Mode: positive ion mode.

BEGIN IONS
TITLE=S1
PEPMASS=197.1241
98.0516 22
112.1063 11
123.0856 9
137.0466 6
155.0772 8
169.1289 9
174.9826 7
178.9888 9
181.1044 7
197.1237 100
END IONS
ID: Neutral losses: CO to 169.1289, C3H6 to 155.0772. Eluted at 6.7 min.

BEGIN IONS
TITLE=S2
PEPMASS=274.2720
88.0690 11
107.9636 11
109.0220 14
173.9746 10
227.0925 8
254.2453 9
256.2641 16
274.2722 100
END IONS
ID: Best ion formula, uncertain: C16H36NO2+. This scan alone may not settle the call. Eluted at 9.3 min.

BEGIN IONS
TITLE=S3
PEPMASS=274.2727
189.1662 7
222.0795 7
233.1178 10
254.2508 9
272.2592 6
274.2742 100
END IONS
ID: Best ion formula, uncertain: C16H36NO2+. Eluted at 8.7 min.

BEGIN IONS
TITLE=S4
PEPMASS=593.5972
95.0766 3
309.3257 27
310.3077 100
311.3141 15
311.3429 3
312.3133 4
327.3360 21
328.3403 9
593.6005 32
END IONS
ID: Likely CCCCCCCCCCCCCCCCCC(=O)NCCNC(=O)CCCCCCCCCCCCCCCCC or a close isomer (C38H76N2O2, [M+H]+). Likely class: Fatty Acyls. (p = 0.74). Eluted at 9.7 min.
Possible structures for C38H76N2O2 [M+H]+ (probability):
  CCCCCCCCCCCCCCCCCC(=O)NCCNC(=O)CCCCCCCCCCCCCCCCC 0.74
  something else 0.26
Annotated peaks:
  309.3257 = C20H41N2+
  310.3077 = C20H40NO+
  327.3360 = C20H43N2O+
  593.6005 = C38H77N2O2+ (precursor)

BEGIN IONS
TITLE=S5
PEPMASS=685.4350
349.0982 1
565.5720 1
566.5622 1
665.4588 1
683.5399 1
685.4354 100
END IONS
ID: Composition C42H63NaO4P+; not identified further. This ion alone may not settle the call. Eluted at 9.6 min.

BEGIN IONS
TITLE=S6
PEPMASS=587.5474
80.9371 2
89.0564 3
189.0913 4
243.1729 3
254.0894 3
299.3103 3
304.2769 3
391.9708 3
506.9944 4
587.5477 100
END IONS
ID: Composition C36H72N2NaO2+; not identified further. This ion alone may not settle the call. Eluted at 9.4 min.

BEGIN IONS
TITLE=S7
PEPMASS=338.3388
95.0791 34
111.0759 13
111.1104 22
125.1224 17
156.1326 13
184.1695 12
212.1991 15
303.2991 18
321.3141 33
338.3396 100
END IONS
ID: Composition C22H44NO+; not identified further. This scan alone may not settle the call. Eluted at 7.8 min.

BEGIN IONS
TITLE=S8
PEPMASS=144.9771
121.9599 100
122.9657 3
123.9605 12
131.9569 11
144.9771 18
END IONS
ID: Likely inorganic or metal-containing ion. (p = 0.80). Eluted at 9.4 min.

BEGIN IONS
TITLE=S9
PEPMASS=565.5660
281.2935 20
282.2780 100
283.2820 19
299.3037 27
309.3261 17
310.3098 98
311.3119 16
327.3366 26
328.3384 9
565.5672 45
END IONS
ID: Likely N-[2-(hexadecanoylamino)ethyl]octadecanamide, CCCCCCCCCCCCCCCCCC(=O)NCCNC(=O)CCCCCCCCCCCCCCC or a close isomer (C36H72N2O2, [M+H]+). Likely class: Fatty Acyls. (p = 0.73). Eluted at 9.5 min.
Possible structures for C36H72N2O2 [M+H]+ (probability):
  N-[2-(hexadecanoylamino)ethyl]octadecanamide, CCCCCCCCCCCCCCCCCC(=O)NCCNC(=O)CCCCCCCCCCCCCCC 0.73
  something else 0.27
Annotated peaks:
  281.2935 = C18H37N2+
  282.2780 = C18H36NO+
  299.3037 = C18H39N2O+
  309.3261 = C20H41N2+
  310.3098 = C20H40NO+
  327.3366 = C20H43N2O+
  565.5672 = C36H73N2O2+ (precursor)

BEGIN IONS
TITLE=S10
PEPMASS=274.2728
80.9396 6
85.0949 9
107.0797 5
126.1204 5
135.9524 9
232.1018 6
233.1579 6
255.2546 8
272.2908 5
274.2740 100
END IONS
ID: Composition C16H36NO2+; not identified further. This scan alone may not settle the call. Eluted at 9.8 min.

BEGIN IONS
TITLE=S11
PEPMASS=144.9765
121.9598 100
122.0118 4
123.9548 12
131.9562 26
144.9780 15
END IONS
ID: Likely inorganic or metal-containing ion. (p = 0.80). Eluted at 8.9 min.

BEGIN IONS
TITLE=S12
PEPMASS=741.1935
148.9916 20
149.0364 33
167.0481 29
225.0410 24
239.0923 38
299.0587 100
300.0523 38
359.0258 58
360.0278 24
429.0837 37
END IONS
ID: Likely siloxane background ion. This scan alone may not settle the call. (p = 0.93). Eluted at 8.4 min.

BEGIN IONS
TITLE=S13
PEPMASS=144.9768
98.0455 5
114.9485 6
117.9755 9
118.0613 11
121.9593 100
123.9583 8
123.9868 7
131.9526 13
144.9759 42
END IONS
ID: Likely inorganic or metal-containing ion. This scan alone may not settle the call. (p = 0.73). Eluted at 8.3 min.

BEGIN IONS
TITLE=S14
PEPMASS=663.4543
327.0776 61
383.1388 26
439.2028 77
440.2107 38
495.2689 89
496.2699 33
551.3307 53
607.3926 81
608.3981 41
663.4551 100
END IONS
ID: [M+H]+ of C42H63O4P, probably Tris(2,4-di-tert-butylphenyl)phosphate, CC(C)(C)c1ccc(OP(=O)(Oc2ccc(C(C)(C)C)cc2C(C)(C)C)Oc2ccc(C(C)(C)C)cc2C(C)(C)C)c(C(C)(C)C)c1. Likely class: Organic phosphoric acids and derivatives. (p = 0.72). Eluted at 9.6 min.
Possible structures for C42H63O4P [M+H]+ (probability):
  Tris(2,4-di-tert-butylphenyl)phosphate, CC(C)(C)c1ccc(OP(=O)(Oc2ccc(C(C)(C)C)cc2C(C)(C)C)Oc2ccc(C(C)(C)C)cc2C(C)(C)C)c(C(C)(C)C)c1 0.72
  something else 0.28
Annotated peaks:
  383.1388 = C22H24O4P+
  439.2028 = C26H32O4P+
  440.2107 = C26H33O4P+•
  551.3307 = C34H48O4P+
  607.3926 = C38H56O4P+
  608.3981 = C38H57O4P+•
  663.4551 = C42H64O4P+ (precursor)

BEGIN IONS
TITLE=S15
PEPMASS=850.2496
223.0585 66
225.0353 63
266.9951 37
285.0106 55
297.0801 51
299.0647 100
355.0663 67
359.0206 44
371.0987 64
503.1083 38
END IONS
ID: Likely siloxane background ion. This scan alone may not settle the call. (p = 0.93). Eluted at 8.9 min.

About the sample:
Source given for the study: Homo sapiens
Acquired on: maXis
This injection: medium: tryptic soy broth; setting: aerobic; method: C18 reverse phase, positive ESI, maXis Impact HD; extract: SPE, 100% methanol elution; strain: Streptococcus intermedius F0413; material: culture supernatant
Title: HMP cultures full set
Keywords: bacteria, cultures, gut
